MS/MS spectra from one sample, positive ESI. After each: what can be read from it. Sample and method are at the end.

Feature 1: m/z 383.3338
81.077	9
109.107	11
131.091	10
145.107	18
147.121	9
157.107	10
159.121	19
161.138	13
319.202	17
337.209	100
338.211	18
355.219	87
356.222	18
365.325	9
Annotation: Ion formula probably C27H43O+. A better scan would help confirm this. Much of the strong signal is not assigned to this ion. Elutes at 6.7 min.

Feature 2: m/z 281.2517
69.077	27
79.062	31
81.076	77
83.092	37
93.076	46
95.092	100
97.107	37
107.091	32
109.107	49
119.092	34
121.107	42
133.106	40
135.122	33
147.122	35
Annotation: Ion formula C18H33O2+; adduct and structure open. Much of the strong signal is not assigned to this ion. Elutes at 6.7 min.

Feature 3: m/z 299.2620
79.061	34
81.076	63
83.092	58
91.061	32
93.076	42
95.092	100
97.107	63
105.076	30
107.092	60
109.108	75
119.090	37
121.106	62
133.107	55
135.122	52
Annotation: Ion formula probably C18H35O3+. Another ion of the same compound would help confirm this. Much of the strong signal is not assigned to this ion. Elutes at 6.8 min.

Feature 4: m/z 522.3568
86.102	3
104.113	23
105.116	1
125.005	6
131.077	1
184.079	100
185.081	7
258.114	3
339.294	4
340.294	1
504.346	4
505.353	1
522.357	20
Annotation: Ion formula C26H53NO7P+; adduct and structure open. A better scan would help confirm this. Much of the strong signal is not assigned to this ion. Elutes at 6.8 min.

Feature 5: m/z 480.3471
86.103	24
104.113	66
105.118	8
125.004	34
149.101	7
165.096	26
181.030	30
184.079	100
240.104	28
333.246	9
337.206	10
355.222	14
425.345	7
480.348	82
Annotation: Ion formula C24H51NO6P+; adduct and structure open. Much of the strong signal is not assigned to this ion. Elutes at 6.8 min.

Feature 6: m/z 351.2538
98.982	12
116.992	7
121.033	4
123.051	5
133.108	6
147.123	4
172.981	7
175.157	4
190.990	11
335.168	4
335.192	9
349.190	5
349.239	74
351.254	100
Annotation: Ion formula probably C19H36NaO4+. Elutes at 6.8 min.

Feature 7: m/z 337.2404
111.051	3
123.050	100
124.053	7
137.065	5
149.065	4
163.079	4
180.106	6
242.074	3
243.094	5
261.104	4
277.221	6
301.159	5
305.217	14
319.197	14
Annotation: Ion formula probably C20H33O4+. Much of the strong signal is not assigned to this ion. Elutes at 6.8 min.

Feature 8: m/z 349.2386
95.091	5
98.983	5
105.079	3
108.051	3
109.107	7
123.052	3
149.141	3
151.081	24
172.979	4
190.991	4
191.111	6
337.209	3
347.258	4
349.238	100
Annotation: Ion formula probably C21H33O4+. A better scan would help confirm this. Elutes at 6.9 min.

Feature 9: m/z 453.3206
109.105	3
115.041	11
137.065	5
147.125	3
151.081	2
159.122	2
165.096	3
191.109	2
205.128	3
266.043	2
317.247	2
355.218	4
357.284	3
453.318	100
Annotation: Ion formula C24H46NaO6+; adduct and structure open. A better scan would help confirm this. Elutes at 6.9 min.

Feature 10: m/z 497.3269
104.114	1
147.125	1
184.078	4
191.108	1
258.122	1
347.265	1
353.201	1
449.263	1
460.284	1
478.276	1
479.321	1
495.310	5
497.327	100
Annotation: Ion formula probably C29H46NaO5+. A better scan would help confirm this. Elutes at 6.9 min.

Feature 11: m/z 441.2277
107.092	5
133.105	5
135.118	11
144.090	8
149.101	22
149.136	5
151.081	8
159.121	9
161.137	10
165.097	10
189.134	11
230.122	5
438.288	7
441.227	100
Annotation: Ion formula probably C24H34NaO6+. A better scan would help confirm this. Elutes at 6.9 min.

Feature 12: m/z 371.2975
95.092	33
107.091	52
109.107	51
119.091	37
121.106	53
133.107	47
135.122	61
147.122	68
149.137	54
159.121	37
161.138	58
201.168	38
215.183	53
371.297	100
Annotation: Ion formula probably C25H39O2+. A better scan would help confirm this. Much of the strong signal is not assigned to this ion. Elutes at 7.0 min.

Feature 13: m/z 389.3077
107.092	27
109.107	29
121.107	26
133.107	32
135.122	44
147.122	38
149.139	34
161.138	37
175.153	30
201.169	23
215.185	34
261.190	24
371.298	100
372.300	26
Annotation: Ion formula C25H41O3+; adduct and structure open. Much of the strong signal is not assigned to this ion. Elutes at 7.0 min.

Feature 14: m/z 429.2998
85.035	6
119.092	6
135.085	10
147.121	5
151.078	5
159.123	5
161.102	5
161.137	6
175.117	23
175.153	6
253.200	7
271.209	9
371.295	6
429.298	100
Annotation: Ion formula probably C25H42NaO4+. A better scan would help confirm this. Elutes at 7.0 min.

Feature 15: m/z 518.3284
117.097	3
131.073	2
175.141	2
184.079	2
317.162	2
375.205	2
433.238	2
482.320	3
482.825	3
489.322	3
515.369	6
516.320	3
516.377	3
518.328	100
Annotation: Ion formula probably C26H49NO7P+. A better scan would help confirm this. Elutes at 7.1 min.

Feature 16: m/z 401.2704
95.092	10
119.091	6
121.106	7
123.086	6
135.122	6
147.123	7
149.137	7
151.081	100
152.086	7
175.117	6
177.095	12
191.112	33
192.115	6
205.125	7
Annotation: Ion formula probably C25H37O4+. Much of the strong signal is not assigned to this ion. Elutes at 7.1 min.

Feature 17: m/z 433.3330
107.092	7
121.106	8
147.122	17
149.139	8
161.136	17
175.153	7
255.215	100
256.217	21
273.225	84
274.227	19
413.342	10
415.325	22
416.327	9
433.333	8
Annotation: Ion formula probably C27H45O4+. A better scan would help confirm this. Elutes at 7.1 min.

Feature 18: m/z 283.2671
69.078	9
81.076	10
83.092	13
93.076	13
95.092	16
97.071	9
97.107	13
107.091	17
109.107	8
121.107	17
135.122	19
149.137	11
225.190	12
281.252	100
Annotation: Ion formula probably C18H35O2+. Much of the strong signal is not assigned to this ion. Elutes at 7.2 min.

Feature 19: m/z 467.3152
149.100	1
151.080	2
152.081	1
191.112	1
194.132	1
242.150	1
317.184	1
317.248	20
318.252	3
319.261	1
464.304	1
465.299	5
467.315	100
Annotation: Ion formula probably C28H44NaO4+. A better scan would help confirm this. Estimated probability 0.79. Elutes at 7.2 min.

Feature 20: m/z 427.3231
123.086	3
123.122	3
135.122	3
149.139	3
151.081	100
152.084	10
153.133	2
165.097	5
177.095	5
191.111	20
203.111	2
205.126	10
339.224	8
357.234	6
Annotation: C28H43O3+; most likely C28H42O3 as [M+H]+. No structure assigned. Much of the strong signal is not assigned to this ion. Elutes at 7.2 min.

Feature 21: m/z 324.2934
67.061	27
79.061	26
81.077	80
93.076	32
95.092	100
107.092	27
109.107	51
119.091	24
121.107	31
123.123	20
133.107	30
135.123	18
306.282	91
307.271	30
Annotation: Ion formula probably C20H38NO2+. A better scan would help confirm this. Much of the strong signal is not assigned to this ion. Elutes at 7.2 min.

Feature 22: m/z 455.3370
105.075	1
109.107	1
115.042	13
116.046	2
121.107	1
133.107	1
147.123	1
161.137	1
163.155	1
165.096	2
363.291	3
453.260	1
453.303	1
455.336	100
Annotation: Ion formula probably C24H48NaO6+. A better scan would help confirm this. Elutes at 7.2 min.

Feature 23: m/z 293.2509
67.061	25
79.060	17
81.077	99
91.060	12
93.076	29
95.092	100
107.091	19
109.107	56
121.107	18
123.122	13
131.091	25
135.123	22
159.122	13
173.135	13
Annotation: C19H33O2+; most likely C19H32O2 as [M+H]+. No structure assigned. Much of the strong signal is not assigned to this ion. Elutes at 7.4 min.

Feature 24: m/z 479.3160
107.092	3
165.097	8
205.123	2
327.196	5
329.154	2
395.260	12
396.260	3
461.306	3	C29H42NaO3+ loss of H2O
462.302	2
479.316	100	C29H44NaO4+ (precursor)
Annotation: C29H44NaO4+; most likely C29H44O4 as [M+Na]+. No structure assigned. Estimated probability 0.76. Elutes at 7.5 min.
Structure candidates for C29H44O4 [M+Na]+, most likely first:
- CC(C)=CC(O)C(O)C(C)=CCCC(C)=CCCC1(C)CCc2c(C)c(O)c(C)c(C)c2O1 (in silico): 8%
- CC(=CCCC(C)=CCCC1(C)CCc2c(C)c(O)c(C)c(C)c2O1)CCC=C(CO)CO: 4%
- none of these: 88%

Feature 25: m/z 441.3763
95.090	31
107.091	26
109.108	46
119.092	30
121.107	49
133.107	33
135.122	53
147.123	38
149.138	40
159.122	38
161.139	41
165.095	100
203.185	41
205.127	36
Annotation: Ion formula C30H49O2+; adduct and structure open. Much of the strong signal is not assigned to this ion. Elutes at 7.5 min.

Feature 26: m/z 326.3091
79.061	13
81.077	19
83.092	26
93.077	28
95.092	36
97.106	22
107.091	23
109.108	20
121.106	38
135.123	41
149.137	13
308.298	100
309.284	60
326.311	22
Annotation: Ion formula probably C20H40NO2+. Much of the strong signal is not assigned to this ion. Elutes at 7.6 min.

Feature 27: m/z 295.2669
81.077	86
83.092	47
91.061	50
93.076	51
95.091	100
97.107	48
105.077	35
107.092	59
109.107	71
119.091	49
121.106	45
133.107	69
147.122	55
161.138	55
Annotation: Ion formula probably C19H35O2+. Much of the strong signal is not assigned to this ion. Elutes at 7.7 min.

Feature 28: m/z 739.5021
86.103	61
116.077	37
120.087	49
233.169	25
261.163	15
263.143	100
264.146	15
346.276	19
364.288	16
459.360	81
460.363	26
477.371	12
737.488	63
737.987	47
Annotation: Ion formula C42H67N4O7+; adduct and structure open. A better scan would help confirm this. Elutes at 7.7 min.

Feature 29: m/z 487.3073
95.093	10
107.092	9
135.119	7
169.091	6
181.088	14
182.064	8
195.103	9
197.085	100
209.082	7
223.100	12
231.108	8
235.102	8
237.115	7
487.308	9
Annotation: Ion formula C29H43O6+; adduct and structure open. A better scan would help confirm this. Much of the strong signal is not assigned to this ion. Elutes at 7.8 min.

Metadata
Sample origin: Mus musculus
Mass spectrometer: impact
Study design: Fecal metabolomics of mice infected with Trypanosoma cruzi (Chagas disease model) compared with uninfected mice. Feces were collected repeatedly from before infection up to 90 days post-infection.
Method: LC-MS C18 positive ESI, maXis Impact
Infection phase: post
Time: day 49 post-infection
Latitude and longitude as deposited: 32.84 N, 117.26 W
Treatment: Trypanosoma cruzi infection (CL+Luc)
Extract: 50% methanol
Material: feces
Health: Chagas disease (infected)
MassIVE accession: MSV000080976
